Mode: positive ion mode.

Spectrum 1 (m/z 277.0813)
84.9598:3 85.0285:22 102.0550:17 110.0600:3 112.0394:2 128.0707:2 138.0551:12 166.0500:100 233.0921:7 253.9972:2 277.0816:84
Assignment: Tentative composition C13H13N2O5+. This ion alone may not settle the call. Confidence 0.66. It comes off at 64 s.
Peaks:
- m/z 277.0816 C13H13N2O5+ precursor
- m/z 233.0921 C12H13N2O3+ loss of CO2
- m/z 166.0500 C8H8NO3+
- m/z 138.0551 C7H8NO2+
- m/z 102.0550 C4H8NO2+
- m/z 85.0285 C4H5O2+

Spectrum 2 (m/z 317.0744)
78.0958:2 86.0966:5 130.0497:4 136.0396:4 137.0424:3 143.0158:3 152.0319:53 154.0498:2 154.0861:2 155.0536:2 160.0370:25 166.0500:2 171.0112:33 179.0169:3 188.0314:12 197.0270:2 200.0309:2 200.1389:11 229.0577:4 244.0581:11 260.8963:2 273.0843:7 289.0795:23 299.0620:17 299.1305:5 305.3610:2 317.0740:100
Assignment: Tentative composition C13H14N2NaO6+. This ion alone may not settle the call. Confidence 0.74. It comes off at 64 s.
Peaks:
- m/z 317.0740 C13H14N2NaO6+ precursor
- m/z 289.0795 C12H14N2NaO5+ loss of CO
- m/z 273.0843 C12H14N2NaO4+ loss of CO2
- m/z 244.0581 C11H11NNaO4+ loss of C2H3NO2
- m/z 229.0577 C10H10N2NaO3+ loss of C3H4O3
- m/z 200.0309 C9H7NNaO3+
- m/z 188.0314 C8H7NNaO3+
- m/z 166.0500 C8H8NO3+
- m/z 160.0370 C7H7NNaO2+
- m/z 152.0319 C5H7NNaO3+
- m/z 136.0396 C7H6NO2+
- m/z 130.0497 C5H8NO3+

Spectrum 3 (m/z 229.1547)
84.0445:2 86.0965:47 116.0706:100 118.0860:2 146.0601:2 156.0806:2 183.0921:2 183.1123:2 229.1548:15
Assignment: Tentatively H-Ile-Pro-OH, CCC(C)C(N)C(=O)N1CCCC1C(=O)O or a related isomer (C11H20N2O3, [M+H]+). Likely class: Carboxylic acids and derivatives. Confidence 0.51. It comes off at 64 s.
Peaks:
- m/z 229.1548 C11H21N2O3+ precursor
- m/z 116.0706 C5H10NO2+
- m/z 86.0965 C5H12N+
Chance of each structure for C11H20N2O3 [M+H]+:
- H-Ile-Pro-OH, CCC(C)C(N)C(=O)N1CCCC1C(=O)O, p=18%
- Leucylproline, CC(C)CC(N)C(=O)N1CCCC1C(=O)O, p=14%
- not listed, p=68%

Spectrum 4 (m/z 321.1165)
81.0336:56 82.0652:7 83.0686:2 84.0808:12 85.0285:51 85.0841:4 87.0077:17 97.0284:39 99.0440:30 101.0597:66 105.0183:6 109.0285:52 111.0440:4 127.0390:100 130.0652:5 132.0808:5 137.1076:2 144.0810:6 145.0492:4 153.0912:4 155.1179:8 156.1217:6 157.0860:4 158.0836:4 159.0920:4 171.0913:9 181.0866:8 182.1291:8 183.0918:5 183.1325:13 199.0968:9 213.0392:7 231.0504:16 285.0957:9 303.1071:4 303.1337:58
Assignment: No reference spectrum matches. Formula: undetermined. By mass alone: 155.1179 C8H15N2O+, 130.0652 C9H8N+, 127.0390 C6H7O3+, 109.0285 C6H5O2+, 105.0183 C3H5O4+, 101.0597 C5H9O2+, 99.0440 C5H7O2+, 97.0284 C5H5O2+, 87.0077 C3H3O3+, 85.0285 C4H5O2+, 84.0808 C5H10N+, 82.0652 C5H8N+, 81.0336 C5H5O+. It comes off at 65 s.

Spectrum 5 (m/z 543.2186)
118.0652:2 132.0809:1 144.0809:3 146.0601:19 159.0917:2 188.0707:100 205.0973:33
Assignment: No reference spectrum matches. Formula candidates: C24H35N2O12+ (100% of fragment height). Under C24H35N2O12+: assigned ions: 205.0973 C11H13N2O2+, 188.0707 C11H10NO2+, 146.0601 C9H8NO+. It comes off at 66 s.

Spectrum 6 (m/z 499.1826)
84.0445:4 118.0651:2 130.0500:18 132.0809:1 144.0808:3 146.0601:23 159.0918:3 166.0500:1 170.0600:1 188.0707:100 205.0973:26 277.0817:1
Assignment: Tentative composition C24H27N4O8+. Confidence 0.72. It comes off at 68 s.
Peaks:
- m/z 205.0973 C11H13N2O2+
- m/z 188.0707 C11H10NO2+
- m/z 146.0601 C9H8NO+
- m/z 130.0500 C5H8NO3+
- m/z 84.0445 C4H6NO+

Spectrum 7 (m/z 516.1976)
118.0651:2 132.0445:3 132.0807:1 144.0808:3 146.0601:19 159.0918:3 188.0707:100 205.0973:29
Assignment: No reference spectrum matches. Formula candidates: C25H30N3O9+ (100% of fragment height). It comes off at 68 s.

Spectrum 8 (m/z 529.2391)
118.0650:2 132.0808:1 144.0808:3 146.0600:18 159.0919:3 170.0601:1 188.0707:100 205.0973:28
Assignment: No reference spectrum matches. Formula candidates: C24H37N2O11+ (100% of fragment height). Under C24H37N2O11+: peaks explained: 205.0973 C11H13N2O2+, 188.0707 C11H10NO2+, 146.0600 C9H8NO+. It comes off at 68 s.

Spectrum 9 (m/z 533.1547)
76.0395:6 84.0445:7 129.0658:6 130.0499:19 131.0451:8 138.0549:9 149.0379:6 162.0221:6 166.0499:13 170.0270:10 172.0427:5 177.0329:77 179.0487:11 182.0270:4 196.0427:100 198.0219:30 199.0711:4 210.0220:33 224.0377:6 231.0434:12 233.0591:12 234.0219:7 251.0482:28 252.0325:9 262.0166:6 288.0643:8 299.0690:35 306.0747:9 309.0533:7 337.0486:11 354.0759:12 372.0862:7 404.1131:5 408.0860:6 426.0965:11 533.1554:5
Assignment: C20H29N4O11S+; most likely C20H28N4O11S as [M+H]+. No structure assigned. Likely class: Carboxylic acids and derivatives. Confidence 0.81. It comes off at 69 s.
Peaks:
- m/z 533.1554 C20H29N4O11S+ precursor
- m/z 426.0965 C17H20N3O8S+
- m/z 408.0860 C17H18N3O7S+
- m/z 404.1131 C15H22N3O8S+
- m/z 372.0862 C14H18N3O7S+
- m/z 354.0759 C14H16N3O6S+
- m/z 337.0486 C14H13N2O6S+
- m/z 309.0533 C13H13N2O5S+
- m/z 306.0747 C10H16N3O6S+
- m/z 299.0690 C12H15N2O5S+
- m/z 252.0325 C11H10NO4S+
- m/z 234.0219 C11H8NO3S+
- m/z 224.0377 C10H10NO3S+
- m/z 210.0220 C9H8NO3S+
- m/z 199.0711 C8H11N2O4+
- m/z 198.0219 C8H8NO3S+
- m/z 196.0427 C9H10NO2S+
- m/z 182.0270 C8H8NO2S+
- m/z 172.0427 C7H10NO2S+
- m/z 170.0270 C7H8NO2S+
- m/z 166.0499 C8H8NO3+
- m/z 162.0221 C5H8NO3S+
- m/z 138.0549 C7H8NO2+
- m/z 131.0451 C4H7N2O3+
- m/z 130.0499 C5H8NO3+
- m/z 129.0658 C5H9N2O2+
- m/z 84.0445 C4H6NO+
- m/z 76.0395 C2H6NO2+

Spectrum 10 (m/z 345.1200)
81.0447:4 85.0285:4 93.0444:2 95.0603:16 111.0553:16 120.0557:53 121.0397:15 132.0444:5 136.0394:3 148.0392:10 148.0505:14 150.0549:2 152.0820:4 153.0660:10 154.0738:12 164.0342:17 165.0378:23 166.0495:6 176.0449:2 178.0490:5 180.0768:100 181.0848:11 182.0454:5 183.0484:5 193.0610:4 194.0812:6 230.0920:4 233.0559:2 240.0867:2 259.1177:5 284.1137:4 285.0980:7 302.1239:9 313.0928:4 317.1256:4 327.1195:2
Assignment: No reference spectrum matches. Formula candidates: C16H17N4O5+ (90% of fragment height). By mass alone: 153.0660 C7H9N2O2+, 120.0557 C6H6N3+, 111.0553 C5H7N2O+, 95.0603 C5H7N2+. It comes off at 71 s.

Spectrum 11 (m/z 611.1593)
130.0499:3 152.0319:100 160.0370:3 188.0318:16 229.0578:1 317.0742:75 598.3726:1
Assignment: Tentative composition C26H28N4NaO12+. Likely class: Carboxylic acids and derivatives. Confidence 0.72. It comes off at 72 s.
Peaks:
- m/z 188.0318 C8H7NNaO3+
- m/z 152.0319 C5H7NNaO3+

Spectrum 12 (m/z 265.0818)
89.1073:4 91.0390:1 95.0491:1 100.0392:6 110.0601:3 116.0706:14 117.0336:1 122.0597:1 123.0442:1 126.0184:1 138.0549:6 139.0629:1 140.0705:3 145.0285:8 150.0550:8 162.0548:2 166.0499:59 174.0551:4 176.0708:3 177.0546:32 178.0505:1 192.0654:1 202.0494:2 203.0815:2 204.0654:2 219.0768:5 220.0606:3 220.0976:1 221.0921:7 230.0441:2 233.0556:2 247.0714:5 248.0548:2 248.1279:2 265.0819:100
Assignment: Tentative composition C12H13N2O5+. This scan alone may not settle the call. Confidence 0.78. It comes off at 72 s.
Peaks:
- m/z 265.0819 C12H13N2O5+ precursor
- m/z 247.0714 C12H11N2O4+ loss of H2O
- m/z 221.0921 C11H13N2O3+ loss of CO2
- m/z 220.0606 C11H10NO4+ loss of CH3NO
- m/z 219.0768 C11H11N2O3+ loss of CH2O2
- m/z 177.0546 C10H9O3+ loss of C2H4N2O2
- m/z 176.0708 C10H10NO2+ loss of C2H3NO3
- m/z 174.0551 C10H8NO2+ loss of C2H5NO3
- m/z 166.0499 C8H8NO3+ loss of C4H5NO2
- m/z 150.0550 C8H8NO2+
- m/z 145.0285 C9H5O2+
- m/z 140.0705 C7H10NO2+
- m/z 138.0549 C7H8NO2+
- m/z 110.0601 C6H8NO+
- m/z 100.0392 C4H6NO2+

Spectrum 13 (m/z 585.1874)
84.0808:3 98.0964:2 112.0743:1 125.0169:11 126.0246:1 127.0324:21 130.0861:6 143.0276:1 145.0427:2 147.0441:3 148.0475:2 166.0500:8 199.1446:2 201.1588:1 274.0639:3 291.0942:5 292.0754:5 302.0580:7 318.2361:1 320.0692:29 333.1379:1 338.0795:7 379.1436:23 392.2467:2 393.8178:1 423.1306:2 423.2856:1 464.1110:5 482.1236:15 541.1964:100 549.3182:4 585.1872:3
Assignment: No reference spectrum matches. Formula: undetermined. Neutral losses: CO2 to 541.1964. By mass alone: 130.0861 C6H12NO2+. It comes off at 73 s.

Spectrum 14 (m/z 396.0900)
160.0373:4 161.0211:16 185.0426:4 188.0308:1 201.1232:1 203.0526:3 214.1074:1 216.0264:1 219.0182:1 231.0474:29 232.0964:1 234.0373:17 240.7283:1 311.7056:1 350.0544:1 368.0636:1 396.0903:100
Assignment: Tentatively DIMBOA + O-Hex, COc1ccc2c(c1)OC(OC1OC(CO)C(O)C(O)C1O)C(=O)N2O or a related isomer (C15H19NO10, [M+Na]+). Likely class: Organooxygen compounds. Confidence 0.67. It comes off at 75 s.
Peaks:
- m/z 396.0903 C15H19NNaO10+ precursor
- m/z 234.0373 C9H9NNaO5+
- m/z 232.0964 C13H14NO3+
- m/z 231.0474 C7H12NaO7+
- m/z 214.1074 C10H16NO4+
- m/z 203.0526 C6H12NaO6+
- m/z 185.0426 C6H10NaO5+
- m/z 161.0211 C7H6NaO3+
- m/z 160.0373 C7H7NNaO2+
Chance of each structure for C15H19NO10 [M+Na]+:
- DIMBOA + O-Hex, COc1ccc2c(c1)OC(OC1OC(CO)C(O)C(O)C1O)C(=O)N2O, p=67%
- COc1ccc2c(c1)OC(O)C(=O)N2OC1OC(CO)C(O)C(O)C1O, p=6%
- not listed, p=27%

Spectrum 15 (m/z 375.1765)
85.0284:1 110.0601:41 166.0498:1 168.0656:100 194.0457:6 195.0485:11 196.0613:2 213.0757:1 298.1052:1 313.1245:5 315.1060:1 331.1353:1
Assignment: Tentative composition C16H27N2O8+. This scan alone may not settle the call. Confidence 0.79. It comes off at 77 s.
Peaks:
- m/z 194.0457 C9H8NO4+
- m/z 168.0656 C8H10NO3+
- m/z 110.0601 C6H8NO+
Chance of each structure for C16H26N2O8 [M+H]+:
- CC(=O)NC(C[N+](=O)[O-])C1OC2OC(C)(C)OC2C1OC1CCCCO1, p=10%
- not listed, p=90%

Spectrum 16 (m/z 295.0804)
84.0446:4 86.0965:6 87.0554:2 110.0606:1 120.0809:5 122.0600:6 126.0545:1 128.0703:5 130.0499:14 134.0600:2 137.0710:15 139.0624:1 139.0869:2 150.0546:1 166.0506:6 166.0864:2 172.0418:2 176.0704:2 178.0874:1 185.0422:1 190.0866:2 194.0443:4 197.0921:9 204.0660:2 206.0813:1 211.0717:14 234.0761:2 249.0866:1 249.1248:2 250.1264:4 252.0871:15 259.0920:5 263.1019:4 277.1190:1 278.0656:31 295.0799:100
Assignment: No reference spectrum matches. Formula: undetermined. By mass alone: 137.0710 C7H9N2O+, 130.0499 C5H8NO3+, 122.0600 C7H8NO+, 120.0809 C8H10N+, 87.0554 C3H7N2O+, 86.0965 C5H12N+, 84.0446 C4H6NO+. Commonly read as 120.0809 (phenylalanine immonium), 86.0965 (leucine or isoleucine immonium), though other structures fit. It comes off at 79 s.

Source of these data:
Sample origin: Zea mays, Bacillus subtilis
MS platform: Q-Exactive
Preparation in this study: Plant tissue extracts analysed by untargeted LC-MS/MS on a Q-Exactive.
Time: time point T4
Material: sprout
Title: Corn Time Laps II
Repository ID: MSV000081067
